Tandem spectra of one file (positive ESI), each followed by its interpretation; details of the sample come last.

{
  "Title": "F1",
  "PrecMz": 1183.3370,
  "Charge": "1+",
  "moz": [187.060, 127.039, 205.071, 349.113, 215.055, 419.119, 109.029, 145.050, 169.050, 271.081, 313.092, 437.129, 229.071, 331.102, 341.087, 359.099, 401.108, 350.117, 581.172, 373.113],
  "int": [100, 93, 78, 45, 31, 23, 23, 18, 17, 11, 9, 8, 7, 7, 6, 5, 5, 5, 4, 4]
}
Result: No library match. Formula: undetermined. By mass alone: 169.050 C8H9O4+, 145.050 C6H9O4+, 127.039 C6H7O3+, 109.029 C6H5O2+. Observed at 182 s.

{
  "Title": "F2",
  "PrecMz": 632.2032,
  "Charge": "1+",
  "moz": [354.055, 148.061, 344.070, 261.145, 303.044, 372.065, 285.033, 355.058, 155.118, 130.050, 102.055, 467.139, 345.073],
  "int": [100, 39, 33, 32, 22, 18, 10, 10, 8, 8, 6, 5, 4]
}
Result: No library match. Formula: undetermined. By mass alone: 155.118 C8H15N2O+, 148.061 C5H10NO4+, 130.050 C5H8NO3+, 102.055 C4H8NO2+. Observed at 247 s.

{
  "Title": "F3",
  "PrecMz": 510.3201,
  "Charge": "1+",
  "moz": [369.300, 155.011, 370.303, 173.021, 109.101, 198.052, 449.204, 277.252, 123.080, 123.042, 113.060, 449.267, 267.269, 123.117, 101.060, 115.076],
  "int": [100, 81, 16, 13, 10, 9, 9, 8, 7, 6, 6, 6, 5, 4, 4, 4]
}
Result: Best ion formula, uncertain: C24H49NO8P+. (p = 0.89). Observed at 434 s.
Peak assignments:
- m/z 101.060 C5H9O2+
- m/z 109.101 C8H13+
- m/z 113.060 C6H9O2+
- m/z 115.076 C6H11O2+
- m/z 123.080 C8H11O+
- m/z 123.117 C9H15+
- m/z 155.011 C3H8O5P+
- m/z 173.021 C3H10O6P+
- m/z 198.052 C5H13NO5P+
- m/z 267.269 C18H35O+
- m/z 277.252 C19H33O+
- m/z 369.300 C22H41O4+ loss of C2H8NO4P
- m/z 449.267 C22H42O7P+ loss of C2H7NO

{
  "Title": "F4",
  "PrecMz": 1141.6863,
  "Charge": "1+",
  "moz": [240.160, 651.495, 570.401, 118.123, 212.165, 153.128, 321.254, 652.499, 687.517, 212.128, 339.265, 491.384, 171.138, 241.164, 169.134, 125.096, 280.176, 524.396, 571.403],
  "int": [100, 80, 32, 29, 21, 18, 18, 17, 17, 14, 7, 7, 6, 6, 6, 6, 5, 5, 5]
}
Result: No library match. Formula: undetermined. By mass alone: 171.138 C10H19O2+, 169.134 C9H17N2O+, 153.128 C10H17O+, 125.096 C8H13O+, 118.123 C6H16NO+. Observed at 459 s.

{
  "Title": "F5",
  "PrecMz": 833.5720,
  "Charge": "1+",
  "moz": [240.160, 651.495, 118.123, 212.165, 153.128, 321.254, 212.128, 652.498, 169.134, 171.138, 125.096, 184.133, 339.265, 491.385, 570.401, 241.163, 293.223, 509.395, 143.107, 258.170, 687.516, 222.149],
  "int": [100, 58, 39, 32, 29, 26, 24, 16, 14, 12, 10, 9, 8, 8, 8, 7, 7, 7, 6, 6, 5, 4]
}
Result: C43H81N2O13+; most likely C43H80N2O13 as [M+H]+. No structure assigned. (p = 0.87). Observed at 495 s.
Peak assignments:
- m/z 118.123 C6H16NO+
- m/z 125.096 C8H13O+
- m/z 143.107 C8H15O2+
- m/z 153.128 C10H17O+
- m/z 169.134 C9H17N2O+
- m/z 171.138 C10H19O2+
- m/z 184.133 C10H18NO2+
- m/z 212.128 C11H18NO3+
- m/z 212.165 C12H22NO2+
- m/z 222.149 C13H20NO2+
- m/z 240.160 C13H22NO3+
- m/z 258.170 C13H24NO4+
- m/z 293.223 C17H29N2O2+
- m/z 321.254 C19H33N2O2+
- m/z 339.265 C19H35N2O3+
- m/z 491.385 C29H51N2O4+
- m/z 509.395 C29H53N2O5+
- m/z 570.401 C31H56NO8+
- m/z 651.495 C37H67N2O7+ loss of C6H14O6
- m/z 687.516 C37H71N2O9+ loss of C6H10O4

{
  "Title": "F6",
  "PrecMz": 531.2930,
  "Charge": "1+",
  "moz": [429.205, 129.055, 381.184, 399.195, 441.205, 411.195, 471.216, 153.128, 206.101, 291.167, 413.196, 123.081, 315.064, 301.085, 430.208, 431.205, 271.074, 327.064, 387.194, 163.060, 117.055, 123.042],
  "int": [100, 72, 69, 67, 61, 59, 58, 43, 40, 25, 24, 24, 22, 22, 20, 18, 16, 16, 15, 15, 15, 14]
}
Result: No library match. Formula: undetermined. By mass alone: 163.060 C6H11O5+, 153.128 C10H17O+, 129.055 C6H9O3+, 123.081 C8H11O+, 117.055 C5H9O3+. Observed at 501 s.

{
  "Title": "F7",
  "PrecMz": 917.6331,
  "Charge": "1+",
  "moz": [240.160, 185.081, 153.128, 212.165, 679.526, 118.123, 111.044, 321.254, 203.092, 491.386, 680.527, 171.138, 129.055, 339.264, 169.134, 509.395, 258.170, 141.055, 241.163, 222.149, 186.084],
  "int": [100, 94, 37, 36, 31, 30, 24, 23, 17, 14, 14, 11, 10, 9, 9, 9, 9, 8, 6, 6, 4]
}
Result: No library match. Formula: undetermined. By mass alone: 171.138 C10H19O2+, 169.134 C9H17N2O+, 153.128 C10H17O+, 141.055 C7H9O3+, 129.055 C6H9O3+, 118.123 C6H16NO+, 111.044 C6H7O2+. Observed at 525 s.

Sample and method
Organism or sample type: Variovorax sp. YR634
MS platform: Q Exactive
Preparation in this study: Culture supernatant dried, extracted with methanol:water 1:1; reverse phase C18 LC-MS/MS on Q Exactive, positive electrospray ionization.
Run details: strain: Variovorax sp. YR634; material: culture supernatant; method: C18 reverse phase, positive mode, Q Exactive; extract: methanol-water (1:1); medium: R2A
Data set: Populus trees 153 microbial isolates
Accession: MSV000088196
